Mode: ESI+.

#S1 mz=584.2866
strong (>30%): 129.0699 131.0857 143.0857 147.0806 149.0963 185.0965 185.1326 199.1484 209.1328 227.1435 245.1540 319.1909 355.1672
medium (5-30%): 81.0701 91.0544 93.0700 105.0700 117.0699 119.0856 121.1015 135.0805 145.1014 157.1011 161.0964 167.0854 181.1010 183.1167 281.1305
By mass alone: 157.1011 C12H13+, 149.0963 C10H13O+, 145.1014 C11H13+, 143.0857 C11H11+, 135.0805 C9H11O+, 131.0857 C10H11+, 129.0699 C10H9+, 121.1015 C9H13+, 119.0856 C9H11+, 117.0699 C9H9+, 105.0700 C8H9+, 93.0700 C7H9+, 91.0544 C7H7+, 81.0701 C6H9+. Possible markers: 91.0544 (benzyl or tropylium). Formula: undetermined. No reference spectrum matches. Elutes at 7.5 min.

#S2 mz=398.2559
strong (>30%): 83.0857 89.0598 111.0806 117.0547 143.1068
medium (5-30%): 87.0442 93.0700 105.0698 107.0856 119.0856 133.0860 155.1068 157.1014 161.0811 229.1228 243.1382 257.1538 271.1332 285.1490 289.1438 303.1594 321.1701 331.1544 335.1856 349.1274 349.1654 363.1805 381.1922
By mass alone: 161.0811 C7H13O4+, 157.1014 C12H13+, 155.1068 C9H15O2+, 143.1068 C8H15O2+, 133.0860 C6H13O3+, 119.0856 C9H11+, 117.0547 C5H9O3+, 111.0806 C7H11O+, 107.0856 C8H11+, 105.0698 C8H9+, 93.0700 C7H9+, 89.0598 C4H9O2+, 87.0442 C4H7O2+, 83.0857 C6H11+. Possible markers: 133.0860 (polyethylene glycol unit), 89.0598 (polyethylene glycol unit). Formula: undetermined. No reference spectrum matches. Elutes at 8.3 min.

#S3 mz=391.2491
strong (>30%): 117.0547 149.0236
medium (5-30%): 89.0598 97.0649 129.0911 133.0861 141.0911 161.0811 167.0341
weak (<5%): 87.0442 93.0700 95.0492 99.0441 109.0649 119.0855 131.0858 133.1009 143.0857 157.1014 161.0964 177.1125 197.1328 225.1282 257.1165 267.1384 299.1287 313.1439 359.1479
By mass alone: 161.0811 C7H13O4+, 141.0911 C8H13O2+, 133.0861 C6H13O3+, 129.0911 C7H13O2+, 117.0547 C5H9O3+, 97.0649 C6H9O+, 89.0598 C4H9O2+. Possible markers: 133.0861 (polyethylene glycol unit), 89.0598 (polyethylene glycol unit). Formula candidates: C23H35O5+ 0.46. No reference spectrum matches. Elutes at 7.9 min.

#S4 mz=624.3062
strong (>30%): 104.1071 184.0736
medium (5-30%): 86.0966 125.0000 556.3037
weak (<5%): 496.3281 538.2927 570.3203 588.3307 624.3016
By mass alone: 104.1071 C5H14NO+, 86.0966 C5H12N+. Possible markers: 104.1071 (choline). Formula: undetermined. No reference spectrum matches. Elutes at 8.1 min.

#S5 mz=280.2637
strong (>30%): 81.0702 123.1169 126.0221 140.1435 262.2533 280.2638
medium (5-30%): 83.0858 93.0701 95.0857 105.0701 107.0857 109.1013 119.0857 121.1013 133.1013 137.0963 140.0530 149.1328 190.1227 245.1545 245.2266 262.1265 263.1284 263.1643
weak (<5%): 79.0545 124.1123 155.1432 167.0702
The ion is C18H34NO+. Confidence 1.00. Elutes at 7.6 min.
Peaks: 79.0545 = C6H7+; 81.0702 = C6H9+ loss of C12H25NO; 83.0858 = C6H11+ loss of C12H23NO; 93.0701 = C7H9+ loss of C11H25NO; 95.0857 = C7H11+ loss of C11H23NO; 105.0701 = C8H9+ loss of C10H25NO; 107.0857 = C8H11+ loss of C10H23NO; 109.1013 = C8H13+ loss of C10H21NO; 119.0857 = C9H11+ loss of C9H23NO; 121.1013 = C9H13+ loss of C9H21NO; 123.1169 = C9H15+ loss of C9H19NO; 124.1123 = C8H14N+ loss of C10H20O; 133.1013 = C10H13+ loss of C8H21NO; 137.0963 = C9H13O+ loss of C9H21N; 140.1435 = C9H18N+ loss of C9H16O; 149.1328 = C11H17+ loss of C7H17NO; 155.1432 = C10H19O+ loss of C8H15N; 245.2266 = C18H29+ loss of H2O + NH3; 262.2533 = C18H32N+ loss of H2O; 280.2638 = C18H34NO+ (precursor)

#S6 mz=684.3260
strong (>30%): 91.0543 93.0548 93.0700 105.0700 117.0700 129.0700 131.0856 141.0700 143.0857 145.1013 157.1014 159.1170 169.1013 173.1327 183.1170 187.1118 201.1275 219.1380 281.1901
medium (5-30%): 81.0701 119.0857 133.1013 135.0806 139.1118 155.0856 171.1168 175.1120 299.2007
By mass alone: 173.1327 C13H17+, 171.1168 C13H15+, 169.1013 C13H13+, 159.1170 C12H15+, 157.1014 C12H13+, 155.0856 C12H11+, 145.1013 C11H13+, 143.0857 C11H11+, 141.0700 C11H9+, 139.1118 C9H15O+, 135.0806 C9H11O+, 133.1013 C10H13+, 131.0856 C10H11+, 129.0700 C10H9+, 119.0857 C9H11+, 117.0700 C9H9+, 105.0700 C8H9+, 93.0700 C7H9+, 93.0548 C3H9O3+, 91.0543 C7H7+, 81.0701 C6H9+. Possible markers: 91.0543 (benzyl or tropylium). Formula candidates: C37H47N3NaO8+ 0.10. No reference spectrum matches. Elutes at 7.4 min.

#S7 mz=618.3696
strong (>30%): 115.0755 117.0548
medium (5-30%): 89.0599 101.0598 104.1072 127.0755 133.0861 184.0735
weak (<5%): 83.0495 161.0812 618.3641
Ion C27H56NO14+, likely [M+NH4]+ of C27H52O14; structure open. Confidence 0.89. Elutes at 6.8 min.
Candidates for C27H52O14 [M+NH4]+, with the chance of each: C=COCCOCCOCCOCCOCCOCCOCCOCCOCCOCCOCCOCC(=O)OC, p=0.27; C=COCCOCCOCCOCCOCCOCCOCCOCCOCCOCCOCCOCCC(=O)O, p=0.08; CCCC(=O)OCCOCCOCCOCCOCCOCCOCCOCCOCCOCCOCC(=O)OC, p=0.05; other, p=0.60
Peaks: 89.0599 = C4H9O2+; 101.0598 = C5H9O2+; 115.0755 = C6H11O2+; 117.0548 = C5H9O3+; 127.0755 = C7H11O2+; 133.0861 = C6H13O3+; 161.0812 = C7H13O4+; 184.0735 = C9H12O4+•; 618.3641 = C27H56NO14+ (precursor)

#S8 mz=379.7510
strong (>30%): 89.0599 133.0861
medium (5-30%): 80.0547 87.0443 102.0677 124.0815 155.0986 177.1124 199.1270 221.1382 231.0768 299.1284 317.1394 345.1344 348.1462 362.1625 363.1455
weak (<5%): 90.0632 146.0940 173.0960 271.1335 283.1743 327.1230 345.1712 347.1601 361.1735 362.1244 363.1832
By mass alone: 133.0861 C6H13O3+, 89.0599 C4H9O2+, 87.0443 C4H7O2+. Possible markers: 133.0861 (polyethylene glycol unit), 89.0599 (polyethylene glycol unit). Formula: undetermined. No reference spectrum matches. Elutes at 4.8 min.

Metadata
Source given for the study: Ocean Environmental Samples
Acquired on: Q Exactive
Sample metadata: method: Q Exactive
Dataset: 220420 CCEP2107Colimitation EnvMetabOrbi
